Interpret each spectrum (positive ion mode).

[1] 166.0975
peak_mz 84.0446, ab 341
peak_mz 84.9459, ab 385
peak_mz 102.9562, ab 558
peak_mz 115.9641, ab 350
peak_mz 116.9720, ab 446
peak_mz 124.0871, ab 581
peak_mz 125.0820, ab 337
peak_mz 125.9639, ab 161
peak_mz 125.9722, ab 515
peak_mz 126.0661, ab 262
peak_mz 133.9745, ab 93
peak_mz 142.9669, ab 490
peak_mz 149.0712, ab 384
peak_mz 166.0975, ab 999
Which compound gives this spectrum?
The ion is C8H12N3O+. Some main peaks are unassigned, so the spectrum may be mixed. Retention time: 821 s.

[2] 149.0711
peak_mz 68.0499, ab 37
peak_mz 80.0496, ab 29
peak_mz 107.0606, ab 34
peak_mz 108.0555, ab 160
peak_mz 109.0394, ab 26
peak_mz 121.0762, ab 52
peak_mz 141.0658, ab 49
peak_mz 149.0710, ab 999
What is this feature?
The ion is C8H9N2O+. Retention time: 822 s.

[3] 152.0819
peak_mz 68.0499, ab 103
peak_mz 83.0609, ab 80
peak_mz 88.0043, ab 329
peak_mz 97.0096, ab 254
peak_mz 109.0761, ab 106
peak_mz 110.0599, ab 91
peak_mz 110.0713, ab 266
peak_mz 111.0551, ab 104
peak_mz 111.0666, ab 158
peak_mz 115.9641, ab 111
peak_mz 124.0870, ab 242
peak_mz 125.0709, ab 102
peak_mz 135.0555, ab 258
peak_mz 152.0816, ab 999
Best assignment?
Tentative composition C7H10N3O+. Confidence 0.72. Retention time: 823 s.
Peak assignments: 152.0816 precursor; 135.0555 C7H7N2O+; 125.0709 C6H9N2O+; 124.0870 C6H10N3+; 111.0551 C5H7N2O+; 110.0713 C5H8N3+; 110.0599 C6H8NO+; 109.0761 C6H9N2+; 83.0609 C4H7N2+; 68.0499 C4H6N+

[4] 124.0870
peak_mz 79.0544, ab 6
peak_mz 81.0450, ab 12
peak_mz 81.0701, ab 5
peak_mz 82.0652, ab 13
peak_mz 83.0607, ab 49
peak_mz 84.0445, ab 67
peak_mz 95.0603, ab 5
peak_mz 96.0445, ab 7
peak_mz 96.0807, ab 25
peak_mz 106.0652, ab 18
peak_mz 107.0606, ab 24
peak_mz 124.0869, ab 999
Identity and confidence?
The ion is C6H10N3+. Retention time: 823 s.

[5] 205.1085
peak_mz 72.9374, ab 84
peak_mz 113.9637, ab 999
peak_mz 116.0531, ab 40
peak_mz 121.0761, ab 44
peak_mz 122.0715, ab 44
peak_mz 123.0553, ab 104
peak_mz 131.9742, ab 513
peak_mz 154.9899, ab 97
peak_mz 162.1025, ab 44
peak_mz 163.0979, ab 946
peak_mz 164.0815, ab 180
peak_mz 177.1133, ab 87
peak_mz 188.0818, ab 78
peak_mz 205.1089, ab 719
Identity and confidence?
The ion is C10H13N4O+. Another ion of the same compound would help confirm this. Retention time: 824 s.

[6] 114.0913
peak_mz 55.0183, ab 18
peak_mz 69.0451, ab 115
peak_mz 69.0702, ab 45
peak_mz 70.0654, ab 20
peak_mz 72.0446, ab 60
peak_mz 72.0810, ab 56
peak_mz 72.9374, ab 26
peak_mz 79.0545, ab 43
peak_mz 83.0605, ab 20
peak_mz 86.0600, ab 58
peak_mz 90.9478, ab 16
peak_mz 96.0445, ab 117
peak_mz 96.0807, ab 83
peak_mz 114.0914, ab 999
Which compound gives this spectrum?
C6H12NO+; most likely C6H11NO as [M+H]+. No structure assigned. Confidence 0.85. Retention time: 824 s.
Candidates for C6H11NO [M+H]+, with the chance of each: Caprolactam, OC1=NCCCCC1 0.19; 3-iminohexan-2-one, CCCC(=N)C(C)=O 0.11; 1-imino-4-methylpentan-2-one, CC(C)CC(=O)C=N 0.03; something else 0.67
Peak assignments: 114.0914 precursor; 96.0807 C6H10N+; 86.0600 C4H8NO+; 79.0545 C6H7+; 72.0810 C4H10N+; 72.0446 C3H6NO+; 70.0654 C4H8N+; 69.0702 C5H9+; 55.0183 C3H3O+

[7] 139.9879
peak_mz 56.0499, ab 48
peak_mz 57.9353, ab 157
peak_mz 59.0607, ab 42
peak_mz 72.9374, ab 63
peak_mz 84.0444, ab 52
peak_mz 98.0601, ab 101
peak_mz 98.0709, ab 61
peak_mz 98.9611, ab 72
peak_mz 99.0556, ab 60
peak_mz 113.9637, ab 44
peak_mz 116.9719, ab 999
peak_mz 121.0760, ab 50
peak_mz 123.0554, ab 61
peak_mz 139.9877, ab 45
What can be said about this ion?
Likely inorganic or metal-containing ion. A better scan would help confirm this. Confidence 0.78. Retention time: 825 s.

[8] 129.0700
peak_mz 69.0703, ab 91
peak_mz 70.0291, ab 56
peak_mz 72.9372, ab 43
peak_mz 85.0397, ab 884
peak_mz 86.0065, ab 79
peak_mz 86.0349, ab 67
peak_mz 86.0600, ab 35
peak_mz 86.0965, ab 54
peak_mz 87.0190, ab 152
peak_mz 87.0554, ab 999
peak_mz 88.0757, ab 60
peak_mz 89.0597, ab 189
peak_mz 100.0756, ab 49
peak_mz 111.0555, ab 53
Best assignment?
Not annotated. Retention time: 825 s.

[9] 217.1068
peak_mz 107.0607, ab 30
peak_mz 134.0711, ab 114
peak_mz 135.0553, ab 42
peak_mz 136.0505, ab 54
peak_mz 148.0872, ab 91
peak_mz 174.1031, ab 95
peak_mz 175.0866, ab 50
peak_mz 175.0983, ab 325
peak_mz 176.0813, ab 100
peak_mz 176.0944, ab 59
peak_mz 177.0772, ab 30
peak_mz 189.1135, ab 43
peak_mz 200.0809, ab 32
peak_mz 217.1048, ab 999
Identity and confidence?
No annotation. Retention time: 825 s.

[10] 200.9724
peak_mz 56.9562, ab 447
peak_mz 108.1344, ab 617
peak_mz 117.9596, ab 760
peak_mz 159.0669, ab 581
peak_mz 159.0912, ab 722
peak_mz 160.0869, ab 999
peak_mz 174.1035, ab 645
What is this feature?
Likely inorganic or metal-containing ion. A better scan would help confirm this. Confidence 0.78. Retention time: 825 s.

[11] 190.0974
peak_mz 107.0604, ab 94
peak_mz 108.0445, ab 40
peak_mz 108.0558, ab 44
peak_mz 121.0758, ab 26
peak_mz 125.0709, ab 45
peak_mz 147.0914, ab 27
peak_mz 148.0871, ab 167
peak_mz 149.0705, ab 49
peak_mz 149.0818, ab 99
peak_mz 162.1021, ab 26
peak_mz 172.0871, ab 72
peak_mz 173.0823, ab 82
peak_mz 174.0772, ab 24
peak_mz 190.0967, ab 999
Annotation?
C10H12N3O+; most likely C10H11N3O as [M+H]+. No structure assigned. Confidence 0.78. Retention time: 826 s.
Candidates for C10H11N3O [M+H]+, with the chance of each: Cc1cc(C)n2c(=O)cc(C)nc2n1 (in silico) 0.10; something else 0.90
Peak assignments: 190.0967 precursor; 172.0871 C10H10N3+; 162.1021 C9H12N3+; 149.0705 C8H9N2O+; 148.0871 C8H10N3+; 147.0914 C9H11N2+; 125.0709 C6H9N2O+; 121.0758 C7H9N2+; 108.0558 C5H6N3+; 108.0445 C6H6NO+; 107.0604 C6H7N2+

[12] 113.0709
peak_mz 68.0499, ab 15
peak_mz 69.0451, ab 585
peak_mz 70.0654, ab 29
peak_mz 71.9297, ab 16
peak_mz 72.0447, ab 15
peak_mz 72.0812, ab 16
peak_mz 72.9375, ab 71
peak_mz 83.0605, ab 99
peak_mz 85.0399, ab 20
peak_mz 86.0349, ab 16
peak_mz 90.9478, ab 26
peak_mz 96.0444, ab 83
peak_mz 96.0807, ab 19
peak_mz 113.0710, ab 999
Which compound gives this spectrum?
Tentatively OCCn1ccnc1 or a related isomer (C5H8N2O, [M+H]+). Confidence 0.51. Retention time: 826 s.
Candidates for C5H8N2O [M+H]+, with the chance of each: OCCn1ccnc1 0.37; something else 0.63
Peak assignments: 113.0710 precursor; 96.0444 C5H6NO+; 83.0605 C4H7N2+; 70.0654 C4H8N+; 69.0451 C3H5N2+

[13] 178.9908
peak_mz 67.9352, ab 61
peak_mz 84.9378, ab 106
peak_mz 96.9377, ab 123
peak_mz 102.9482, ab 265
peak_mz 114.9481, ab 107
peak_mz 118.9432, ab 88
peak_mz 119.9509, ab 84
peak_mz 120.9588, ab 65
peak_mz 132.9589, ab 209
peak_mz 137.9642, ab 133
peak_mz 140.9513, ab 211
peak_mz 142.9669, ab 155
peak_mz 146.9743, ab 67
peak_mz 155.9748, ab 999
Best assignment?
Likely inorganic or metal-containing ion. Confidence 0.80. Retention time: 827 s.

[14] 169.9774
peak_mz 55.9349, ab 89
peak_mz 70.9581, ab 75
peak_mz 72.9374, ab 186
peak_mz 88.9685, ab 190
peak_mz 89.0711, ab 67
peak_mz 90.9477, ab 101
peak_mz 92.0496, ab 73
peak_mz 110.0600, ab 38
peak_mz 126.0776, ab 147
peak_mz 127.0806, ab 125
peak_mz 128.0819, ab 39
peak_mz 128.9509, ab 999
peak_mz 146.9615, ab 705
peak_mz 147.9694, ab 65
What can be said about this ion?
Likely inorganic or metal-containing ion. Confidence 0.80. Retention time: 827 s.

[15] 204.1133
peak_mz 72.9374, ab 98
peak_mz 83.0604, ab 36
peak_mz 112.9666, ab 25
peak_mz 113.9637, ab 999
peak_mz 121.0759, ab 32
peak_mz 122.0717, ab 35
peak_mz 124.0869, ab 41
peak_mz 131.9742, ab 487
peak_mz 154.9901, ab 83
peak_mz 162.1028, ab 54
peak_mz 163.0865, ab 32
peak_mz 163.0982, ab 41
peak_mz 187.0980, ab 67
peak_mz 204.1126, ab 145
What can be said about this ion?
Tentative composition C11H14N3O+. This spectrum alone may not be enough to confirm it. Some main peaks are unassigned, so the spectrum may be mixed. Retention time: 827 s.

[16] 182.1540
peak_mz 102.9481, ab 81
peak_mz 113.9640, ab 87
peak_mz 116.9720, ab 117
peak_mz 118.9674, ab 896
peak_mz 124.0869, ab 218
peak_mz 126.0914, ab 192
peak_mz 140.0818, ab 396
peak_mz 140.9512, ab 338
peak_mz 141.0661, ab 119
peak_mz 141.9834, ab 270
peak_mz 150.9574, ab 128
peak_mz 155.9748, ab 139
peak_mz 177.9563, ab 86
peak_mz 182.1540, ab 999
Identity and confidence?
Tentative composition C11H20NO+. This spectrum alone may not be enough to confirm it. Some main peaks are unassigned, so the spectrum may be mixed. Retention time: 827 s.

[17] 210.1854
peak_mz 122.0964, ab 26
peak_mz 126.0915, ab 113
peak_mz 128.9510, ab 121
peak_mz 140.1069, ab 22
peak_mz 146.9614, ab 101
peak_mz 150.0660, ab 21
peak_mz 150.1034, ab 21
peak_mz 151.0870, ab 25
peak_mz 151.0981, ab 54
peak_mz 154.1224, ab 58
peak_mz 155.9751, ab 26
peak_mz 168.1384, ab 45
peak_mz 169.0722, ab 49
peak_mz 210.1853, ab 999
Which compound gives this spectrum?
Tentative composition C13H24NO+. Retention time: 827 s.

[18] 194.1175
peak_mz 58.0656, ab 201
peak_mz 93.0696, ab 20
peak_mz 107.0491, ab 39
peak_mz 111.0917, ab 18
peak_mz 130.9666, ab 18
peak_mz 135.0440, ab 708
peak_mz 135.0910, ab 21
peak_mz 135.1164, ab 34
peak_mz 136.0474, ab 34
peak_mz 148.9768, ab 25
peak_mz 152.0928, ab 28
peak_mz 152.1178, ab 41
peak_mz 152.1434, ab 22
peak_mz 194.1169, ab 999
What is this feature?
Tentatively (4-carboxyphenyl)methyl-trimethylazanium, C[N+](C)(C)Cc1ccc(C(=O)O)cc1 or a related isomer (C11H16NO2, [M]+). Confidence 0.52. Retention time: 829 s.
Candidates for C11H16NO2 [M]+, with the chance of each: (4-carboxyphenyl)methyl-trimethylazanium, C[N+](C)(C)Cc1ccc(C(=O)O)cc1 0.34; (3-carboxyphenyl)methyl-trimethylazanium, C[N+](C)(C)Cc1cccc(C(=O)O)c1 0.06; something else 0.60
Peak assignments: 194.1169 precursor; 135.1164 C10H15+; 135.0440 C8H7O2+; 107.0491 C7H7O+; 58.0656 C3H8N+

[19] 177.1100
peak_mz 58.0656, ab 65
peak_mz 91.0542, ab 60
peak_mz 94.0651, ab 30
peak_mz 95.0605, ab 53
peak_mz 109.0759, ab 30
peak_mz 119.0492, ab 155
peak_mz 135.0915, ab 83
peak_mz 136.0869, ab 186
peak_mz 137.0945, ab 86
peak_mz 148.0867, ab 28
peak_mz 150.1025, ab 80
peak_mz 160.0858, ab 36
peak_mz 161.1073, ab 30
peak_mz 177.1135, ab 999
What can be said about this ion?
Unassigned. Retention time: 829 s.

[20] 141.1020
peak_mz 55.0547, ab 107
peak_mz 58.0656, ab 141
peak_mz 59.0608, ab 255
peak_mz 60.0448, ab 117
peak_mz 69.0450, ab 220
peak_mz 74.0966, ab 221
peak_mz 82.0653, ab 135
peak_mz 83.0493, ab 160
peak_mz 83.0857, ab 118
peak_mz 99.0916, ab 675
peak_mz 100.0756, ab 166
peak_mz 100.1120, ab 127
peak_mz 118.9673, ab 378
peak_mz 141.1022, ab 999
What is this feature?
C7H13N2O+; most likely C7H12N2O as [M+H]+. No structure assigned. Confidence 0.89. Retention time: 830 s.
Peak assignments: 141.1022 precursor; 100.0756 C5H10NO+; 99.0916 C5H11N2+; 83.0857 C6H11+; 83.0493 C5H7O+; 82.0653 C5H8N+; 74.0966 C4H12N+; 69.0450 C3H5N2+; 60.0448 C2H6NO+; 59.0608 C2H7N2+; 58.0656 C3H8N+; 55.0547 C4H7+

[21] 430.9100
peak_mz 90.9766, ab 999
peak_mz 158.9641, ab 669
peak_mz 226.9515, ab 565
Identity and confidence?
Likely inorganic or metal-containing ion. Confidence 0.80. Retention time: 830 s.

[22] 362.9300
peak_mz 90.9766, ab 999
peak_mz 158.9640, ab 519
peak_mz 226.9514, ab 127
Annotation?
Probably not a sample metabolite as such: salt cluster ion, C2H9O10SNa6+. Confidence 0.97. Retention time: 830 s.

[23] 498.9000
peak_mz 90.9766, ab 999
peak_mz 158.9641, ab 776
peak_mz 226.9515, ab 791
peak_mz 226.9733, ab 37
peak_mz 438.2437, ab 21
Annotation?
Probably not a sample metabolite as such: salt cluster ion, C7H3O10F6Na6+. Confidence 0.96. Retention time: 831 s.

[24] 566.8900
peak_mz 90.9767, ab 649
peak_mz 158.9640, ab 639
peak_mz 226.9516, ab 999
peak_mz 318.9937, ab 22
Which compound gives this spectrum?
Likely inorganic or metal-containing ion. Confidence 0.80. Retention time: 831 s.

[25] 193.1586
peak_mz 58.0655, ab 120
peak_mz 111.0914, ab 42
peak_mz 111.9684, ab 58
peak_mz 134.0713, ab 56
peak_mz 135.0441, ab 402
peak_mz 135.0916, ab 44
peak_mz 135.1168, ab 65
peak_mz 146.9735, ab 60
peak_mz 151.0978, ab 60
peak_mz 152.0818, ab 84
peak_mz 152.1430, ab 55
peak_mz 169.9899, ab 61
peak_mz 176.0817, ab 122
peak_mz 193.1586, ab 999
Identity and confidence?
Tentative composition C13H21O+. This spectrum alone may not be enough to confirm it. Retention time: 832 s.

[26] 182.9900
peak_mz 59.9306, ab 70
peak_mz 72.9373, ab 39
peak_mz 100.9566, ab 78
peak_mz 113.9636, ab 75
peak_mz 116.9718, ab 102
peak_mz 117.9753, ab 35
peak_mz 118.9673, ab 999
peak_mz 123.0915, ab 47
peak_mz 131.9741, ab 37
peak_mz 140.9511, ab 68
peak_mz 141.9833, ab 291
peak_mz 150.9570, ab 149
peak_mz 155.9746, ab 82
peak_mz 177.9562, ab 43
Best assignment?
Likely inorganic or metal-containing ion. Confidence 0.80. Retention time: 832 s.

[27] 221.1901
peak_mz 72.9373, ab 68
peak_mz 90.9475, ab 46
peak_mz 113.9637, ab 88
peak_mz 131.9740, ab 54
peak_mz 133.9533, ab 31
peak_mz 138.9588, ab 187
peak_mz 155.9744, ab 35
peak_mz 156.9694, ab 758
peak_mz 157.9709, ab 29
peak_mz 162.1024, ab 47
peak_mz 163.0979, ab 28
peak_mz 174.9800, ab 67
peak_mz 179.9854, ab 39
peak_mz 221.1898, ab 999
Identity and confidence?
Likely inorganic or metal-containing ion. Confidence 0.80. Retention time: 832 s.

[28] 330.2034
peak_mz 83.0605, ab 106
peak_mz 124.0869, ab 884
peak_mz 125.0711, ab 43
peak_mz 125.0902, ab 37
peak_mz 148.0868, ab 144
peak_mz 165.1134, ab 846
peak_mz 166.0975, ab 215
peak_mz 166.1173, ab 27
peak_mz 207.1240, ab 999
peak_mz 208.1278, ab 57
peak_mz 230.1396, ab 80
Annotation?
Unassigned. Retention time: 833 s.

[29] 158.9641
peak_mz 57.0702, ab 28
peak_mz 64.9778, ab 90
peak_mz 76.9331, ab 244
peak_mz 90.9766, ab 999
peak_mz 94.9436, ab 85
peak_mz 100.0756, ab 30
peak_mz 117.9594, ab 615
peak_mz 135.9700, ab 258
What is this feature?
Likely inorganic or metal-containing ion. Confidence 0.80. Retention time: 833 s.

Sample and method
Instrument: Q Exactive
Study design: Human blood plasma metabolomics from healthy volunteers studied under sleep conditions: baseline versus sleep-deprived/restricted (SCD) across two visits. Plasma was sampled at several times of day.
This injection: method: C18 positive mode Q Exactive; run type: blank
Title: ONR Primary - Human-Plasma
MassIVE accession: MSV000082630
